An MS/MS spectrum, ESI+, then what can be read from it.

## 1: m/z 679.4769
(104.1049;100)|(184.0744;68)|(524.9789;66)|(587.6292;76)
Best ion formula, uncertain: C38H68N2O6P+. Retention 6.4 min.

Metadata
Organism or sample type: Homo sapiens
Instrument: maXis
Preparation in this study: Stool extracted overnight at 4 C in 70% methanol with sulfamethoxazole standard, diluted 1:4; Kinetex C18 UPLC, Bruker maxis qTOF, positive mode, data-dependent MS2.
Study design: Stool and serum metabolomes of patients with inflammatory bowel disease (Crohn's disease, ulcerative colitis) and healthy controls were profiled by untargeted LC-MS/MS. The design compares disease groups and sample types to find molecular signatures of Crohn's disease location and severity.
Clinical group: inflammatory bowel disease
Material: blood serum
Dataset: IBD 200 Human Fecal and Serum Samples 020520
